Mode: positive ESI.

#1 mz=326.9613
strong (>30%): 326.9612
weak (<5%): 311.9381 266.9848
Likely inorganic or metal-containing ion. This scan alone may not settle the call. Estimated probability 0.78. Elutes at 55.8 min.

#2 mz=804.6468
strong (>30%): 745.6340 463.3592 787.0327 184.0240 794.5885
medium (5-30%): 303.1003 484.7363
Tentative composition C45H91NO8P+. This scan alone may not settle the call. Elutes at 58.9 min.

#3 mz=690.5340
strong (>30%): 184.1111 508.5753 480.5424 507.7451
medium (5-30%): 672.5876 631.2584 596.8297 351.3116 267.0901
Tentative composition C38H75NO7P+. The selected precursor is its M+2 isotope peak. Elutes at 55.1 min.

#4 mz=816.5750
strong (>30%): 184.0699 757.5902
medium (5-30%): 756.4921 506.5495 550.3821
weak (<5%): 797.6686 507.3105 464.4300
Tentative composition C44H83NO10P+. Elutes at 55.1 min.

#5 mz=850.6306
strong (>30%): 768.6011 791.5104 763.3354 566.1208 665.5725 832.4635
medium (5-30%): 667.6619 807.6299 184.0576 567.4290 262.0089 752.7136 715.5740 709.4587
Tentative composition C49H89NO8P+. This scan alone may not settle the call. Elutes at 54.9 min.

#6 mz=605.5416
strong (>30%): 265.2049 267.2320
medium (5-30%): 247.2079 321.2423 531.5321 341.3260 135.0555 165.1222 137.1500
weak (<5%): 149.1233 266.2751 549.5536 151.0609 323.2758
Tentative composition C39H71O4+. The selected precursor is its M+2 isotope peak. Elutes at 54.8 min.

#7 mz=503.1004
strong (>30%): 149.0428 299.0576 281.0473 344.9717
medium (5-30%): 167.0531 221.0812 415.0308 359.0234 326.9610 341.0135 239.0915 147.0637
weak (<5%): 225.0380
Likely siloxane background ion. Estimated probability 0.95. Elutes at 55.7 min.

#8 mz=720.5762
strong (>30%): 184.1451 575.6561 385.2577 [C21H37O6+]
medium (5-30%): 417.3901 282.2742 537.5060 [C38H65O+] 185.0675 [C8H11NO4+•] 300.2360 228.1673
weak (<5%): 677.7200
Tentative composition C43H78NO7+. This scan alone may not settle the call. Estimated probability 0.73. Elutes at 57.3 min.

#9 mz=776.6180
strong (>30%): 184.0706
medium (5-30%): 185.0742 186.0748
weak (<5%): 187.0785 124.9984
Tentative composition C43H87NO8P+. This scan alone may not settle the call. Elutes at 55.1 min.

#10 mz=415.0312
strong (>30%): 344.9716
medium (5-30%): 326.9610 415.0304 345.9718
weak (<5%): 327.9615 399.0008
Likely inorganic or metal-containing ion. Estimated probability 0.80. Elutes at 55.8 min.

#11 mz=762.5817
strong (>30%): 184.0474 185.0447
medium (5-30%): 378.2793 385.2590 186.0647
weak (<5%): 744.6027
Tentative composition C42H83NO8P+. The selected precursor is its M+2 isotope peak. Elutes at 56.6 min.

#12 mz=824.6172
strong (>30%): 639.5706 [C43H75O3+]
medium (5-30%): 765.5670 [C44H80NO7P+•] 183.9140 640.5861 [C39H78NO5+] 766.5829
weak (<5%): 764.5579 [C44H79NO7P+] 667.7207 807.6250 602.3904 657.5529 726.6200 806.6587 632.6937
Tentative composition C47H87NO8P+. Elutes at 55.2 min.

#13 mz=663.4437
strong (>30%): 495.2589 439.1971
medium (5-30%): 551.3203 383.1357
Formula candidates: C38H63O9+ (100% of fragment height). Elutes at 58.9 min.

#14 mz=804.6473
strong (>30%): 745.6146 [C43H86O7P+]
medium (5-30%): 184.0956 619.5486 464.4185 774.7953 605.6434 591.4313 761.5396 490.4879 663.5979 746.7850
weak (<5%): 614.5233 685.0580 786.8500
Tentative composition C45H91NO8P+. Class: Glycerophospholipids. Estimated probability 0.54. Elutes at 57.8 min.

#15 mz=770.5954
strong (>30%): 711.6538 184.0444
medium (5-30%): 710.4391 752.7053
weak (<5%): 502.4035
Tentative composition C42H84NNaO7P+. The selected precursor is its M+2 isotope peak. Elutes at 58.5 min.

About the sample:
Species: Homo sapiens
Mass spectrometer: LTQ Orbitrap Velos
Sample: time: 7 h; material: cultured lung cells, lipid extract; treatment: pandemic H1N1 influenza virus (Cal04); strain: Calu-3; extract: MPLEx chloroform/methanol, organic phase (lipids); method: lipidomics LC-MS/MS, positive mode, C18 column, LTQ Orbitrap Velos
Data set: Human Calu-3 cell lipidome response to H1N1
